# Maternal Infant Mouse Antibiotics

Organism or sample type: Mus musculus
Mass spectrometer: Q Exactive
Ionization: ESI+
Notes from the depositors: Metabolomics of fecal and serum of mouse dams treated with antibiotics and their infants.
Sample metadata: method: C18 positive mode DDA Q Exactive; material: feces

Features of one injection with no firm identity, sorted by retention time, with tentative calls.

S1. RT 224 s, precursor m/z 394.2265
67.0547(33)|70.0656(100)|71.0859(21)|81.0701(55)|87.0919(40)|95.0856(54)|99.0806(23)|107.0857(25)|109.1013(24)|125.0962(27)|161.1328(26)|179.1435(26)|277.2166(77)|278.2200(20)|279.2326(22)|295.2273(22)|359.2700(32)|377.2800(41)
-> Composition C18H36NO6S+; not identified further. A better scan would help confirm this.
Fragment ions: 67.0547 C5H7+ | 71.0859 C5H11+ | 81.0701 C6H9+ | 95.0856 C7H11+ | 99.0806 C6H11O+ | 107.0857 C8H11+ | 109.1013 C8H13+ | 125.0962 C8H13O+ | 161.1328 C12H17+ | 179.1435 C12H19O+ | 295.2273 C18H31O3+ (loss of H5NO3S)

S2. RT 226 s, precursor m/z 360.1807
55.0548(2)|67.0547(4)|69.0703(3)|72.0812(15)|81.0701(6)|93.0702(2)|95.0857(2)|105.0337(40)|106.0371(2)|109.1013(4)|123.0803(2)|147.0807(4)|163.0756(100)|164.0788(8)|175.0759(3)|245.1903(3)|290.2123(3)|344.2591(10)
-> Tentatively Di(propylene glycol) dibenzoate, CC(COCC(C)OC(=O)c1ccccc1)OC(=O)c1ccccc1 (C20H22O5, [M+NH4]+).
Fragment ions: 67.0547 C5H7+ | 81.0701 C6H9+ | 105.0337 C7H5O+ | 163.0756 C10H11O2+ (loss of C10H15NO3)
Structure candidates for C20H22O5 [M+NH4]+, most likely first: Di(propylene glycol) dibenzoate, CC(COCC(C)OC(=O)c1ccccc1)OC(=O)c1ccccc1: 59% | 2-(2-benzoyloxypropoxy)propyl benzoate, CC(COC(=O)c1ccccc1)OCC(C)OC(=O)c1ccccc1: 14% | 2-(1-benzoyloxypropan-2-yloxy)propyl benzoate, CC(COC(=O)c1ccccc1)OC(C)COC(=O)c1ccccc1: 6% | 3-(3-benzoyloxypropoxy)propyl benzoate, O=C(OCCCOCCCOC(=O)c1ccccc1)c1ccccc1: 4% | other: 17%

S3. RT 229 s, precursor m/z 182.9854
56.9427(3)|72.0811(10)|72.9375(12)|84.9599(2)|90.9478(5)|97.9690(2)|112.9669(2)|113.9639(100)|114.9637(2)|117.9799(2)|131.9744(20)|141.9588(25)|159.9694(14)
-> Reads as inorganic or metal-containing ion.

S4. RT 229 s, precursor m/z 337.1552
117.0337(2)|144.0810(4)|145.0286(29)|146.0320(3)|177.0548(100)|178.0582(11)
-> [M+H]+ of C20H20N2O3, probably COc1cc(C=CC(=O)NCCc2c[nH]c3ccccc23)ccc1O.
Fragment ions: 144.0810 C10H10N+ (loss of C10H11NO3) | 145.0286 C9H5O2+ (loss of C11H16N2O) | 177.0548 C10H9O3+ feruloyl acylium
Structure candidates for C20H20N2O3 [M+H]+, most likely first: COc1cc(C=CC(=O)NCCc2c[nH]c3ccccc23)ccc1O: 76% | other: 24%

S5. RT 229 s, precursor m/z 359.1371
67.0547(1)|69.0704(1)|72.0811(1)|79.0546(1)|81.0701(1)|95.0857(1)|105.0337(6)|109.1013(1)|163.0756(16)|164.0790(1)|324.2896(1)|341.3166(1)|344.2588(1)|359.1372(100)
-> [M+Na]+ of C20H20N2O3, probably COc1cc(C=CC(=O)NCCc2c[nH]c3ccccc23)ccc1O. Another ion of the same compound would help confirm this.
Fragment ions: 67.0547 C5H7+ | 69.0704 C5H9+ | 72.0811 C4H10N+ | 95.0857 C7H11+ | 105.0337 C7H5O+ | 109.1013 C8H13+ | 163.0756 C10H11O2+ (loss of C10H9N2NaO) | 359.1372 C20H20N2NaO3+ (precursor)

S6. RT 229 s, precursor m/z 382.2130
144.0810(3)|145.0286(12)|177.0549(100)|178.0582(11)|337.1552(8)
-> C22H28N3O3+; most likely C22H24N2O3 as [M+NH4]+. No structure assigned.
Fragment ions: 145.0286 C9H5O2+ | 177.0549 C10H9O3+ | 337.1552 C20H21N2O3+ (loss of C2H7N)
Structure candidates for C22H24N2O3 [M+NH4]+, most likely first: COc1cc(C=CC(=O)NCCCCc2c[nH]c3ccccc23)ccc1O (in silico): 7% | CCOc1ccc(C=CC(=O)NCCc2c[nH]c3ccccc23)cc1OC: 5% | other: 88%

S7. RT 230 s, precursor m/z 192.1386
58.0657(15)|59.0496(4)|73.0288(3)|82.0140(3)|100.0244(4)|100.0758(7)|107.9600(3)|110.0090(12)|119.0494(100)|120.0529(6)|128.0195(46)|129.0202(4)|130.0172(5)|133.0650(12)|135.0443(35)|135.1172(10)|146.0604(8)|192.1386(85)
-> [M+H]+ of C12H17NO, probably DEET, CCN(CC)C(=O)c1cccc(C)c1. Likely class: Benzene and substituted derivatives.
Fragment ions: 58.0657 C3H8N+ (loss of C9H10O) | 59.0496 C3H7O+ (loss of C9H11N) | 100.0758 C5H10NO+ (loss of C7H8) | 119.0494 C8H7O+ (loss of C4H11N) | 133.0650 C9H9O+ (loss of C3H9N) | 135.1172 C10H15+ (loss of C2H3NO) | 192.1386 C12H18NO+ (precursor)
Structure candidates for C12H17NO [M+H]+, most likely first: DEET, CCN(CC)C(=O)c1cccc(C)c1: 88% | N,N-diethyl-4-methylbenzamide, CCN(CC)C(=O)c1ccc(C)cc1: 4% | other: 8%

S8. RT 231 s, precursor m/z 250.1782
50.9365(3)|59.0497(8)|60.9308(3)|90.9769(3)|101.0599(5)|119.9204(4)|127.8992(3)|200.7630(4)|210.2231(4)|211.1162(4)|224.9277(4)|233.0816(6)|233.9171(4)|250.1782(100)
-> Composition C13H25NNaO2+; not identified further. Another ion of the same compound would help confirm this.
